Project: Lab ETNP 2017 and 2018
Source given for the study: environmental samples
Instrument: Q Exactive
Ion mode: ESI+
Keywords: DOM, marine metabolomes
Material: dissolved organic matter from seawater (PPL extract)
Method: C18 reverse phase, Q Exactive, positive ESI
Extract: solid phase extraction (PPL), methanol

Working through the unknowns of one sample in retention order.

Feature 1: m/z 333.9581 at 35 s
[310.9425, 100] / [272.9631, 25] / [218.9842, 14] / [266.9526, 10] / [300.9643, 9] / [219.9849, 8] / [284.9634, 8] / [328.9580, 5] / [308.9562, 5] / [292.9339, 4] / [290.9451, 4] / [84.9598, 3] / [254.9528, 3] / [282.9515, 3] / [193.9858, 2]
Likely inorganic or metal-containing ion. Estimated probability 0.65.

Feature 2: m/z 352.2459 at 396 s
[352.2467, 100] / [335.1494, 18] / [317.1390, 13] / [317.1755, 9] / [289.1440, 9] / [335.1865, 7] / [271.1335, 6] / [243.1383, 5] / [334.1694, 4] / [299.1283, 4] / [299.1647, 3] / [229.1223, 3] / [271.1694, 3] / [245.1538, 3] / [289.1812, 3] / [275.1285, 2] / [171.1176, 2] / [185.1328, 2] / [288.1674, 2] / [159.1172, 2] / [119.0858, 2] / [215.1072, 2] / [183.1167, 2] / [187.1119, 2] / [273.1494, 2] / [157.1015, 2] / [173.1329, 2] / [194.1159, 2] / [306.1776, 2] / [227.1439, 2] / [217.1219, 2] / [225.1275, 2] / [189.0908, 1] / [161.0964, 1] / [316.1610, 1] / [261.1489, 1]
Fragments with one fitting formula: 119.0858 C9H11+.

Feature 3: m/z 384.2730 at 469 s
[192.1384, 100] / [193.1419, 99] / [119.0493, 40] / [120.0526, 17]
Tentative composition C24H35N2O2+. The selected precursor is its M+1 isotope peak. Estimated probability 0.74.

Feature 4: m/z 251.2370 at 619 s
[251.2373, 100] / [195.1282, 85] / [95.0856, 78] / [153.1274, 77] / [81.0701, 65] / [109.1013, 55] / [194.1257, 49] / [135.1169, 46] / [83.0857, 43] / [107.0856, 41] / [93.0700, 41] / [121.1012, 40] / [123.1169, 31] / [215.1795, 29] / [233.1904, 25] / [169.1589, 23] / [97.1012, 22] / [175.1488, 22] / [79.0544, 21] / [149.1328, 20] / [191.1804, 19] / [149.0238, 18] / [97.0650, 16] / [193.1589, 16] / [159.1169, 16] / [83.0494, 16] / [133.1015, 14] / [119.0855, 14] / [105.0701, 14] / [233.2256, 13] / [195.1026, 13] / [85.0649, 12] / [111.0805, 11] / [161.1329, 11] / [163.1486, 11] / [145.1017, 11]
Ion formula C17H31O+; adduct and structure open. Estimated probability 0.99.
Peak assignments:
79.0544: C6H7+ (loss of C11H24O)
81.0701: C6H9+ (loss of C11H22O)
83.0494: C5H7O+ (loss of C12H24)
83.0857: C6H11+ (loss of C11H20O)
85.0649: C5H9O+ (loss of C12H22)
93.0700: C7H9+ (loss of C10H22O)
95.0856: C7H11+ (loss of C10H20O)
97.0650: C6H9O+ (loss of C11H22)
97.1012: C7H13+ (loss of C10H18O)
105.0701: C8H9+ (loss of C9H22O)
107.0856: C8H11+ (loss of C9H20O)
109.1013: C8H13+ (loss of C9H18O)
111.0805: C7H11O+ (loss of C10H20)
119.0855: C9H11+ (loss of C8H20O)
121.1012: C9H13+ (loss of C8H18O)
123.1169: C9H15+ (loss of C8H16O)
133.1015: C10H13+ (loss of C7H18O)
135.1169: C10H15+ (loss of C7H16O)
149.1328: C11H17+ (loss of C6H14O)
153.1274: C10H17O+ (loss of C7H14)
163.1486: C12H19+ (loss of C5H12O)
169.1589: C11H21O+ (loss of C6H10)
191.1804: C14H23+ (loss of C3H8O)
193.1589: C13H21O+ (loss of C4H10)
233.2256: C17H29+ (loss of H2O)
251.2373: precursor

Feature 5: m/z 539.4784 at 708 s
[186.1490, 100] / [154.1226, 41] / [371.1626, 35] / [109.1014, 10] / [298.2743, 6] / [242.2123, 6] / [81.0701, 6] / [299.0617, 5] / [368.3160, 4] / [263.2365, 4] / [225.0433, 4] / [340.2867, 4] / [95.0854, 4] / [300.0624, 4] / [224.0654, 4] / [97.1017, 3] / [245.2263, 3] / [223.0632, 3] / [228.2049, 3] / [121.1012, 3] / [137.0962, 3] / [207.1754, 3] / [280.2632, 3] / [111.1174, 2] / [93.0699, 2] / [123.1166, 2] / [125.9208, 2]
Tentative composition C32H63N2O4+. Estimated probability 0.84.
Peak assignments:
81.0701: C6H9+
109.1014: C8H13+
154.1226: C9H16NO+
186.1490: C10H20NO2+
242.2123: C14H28NO2+
263.2365: C18H31O+
298.2743: C18H36NO2+
368.3160: C22H42NO3+ (loss of C10H21NO)
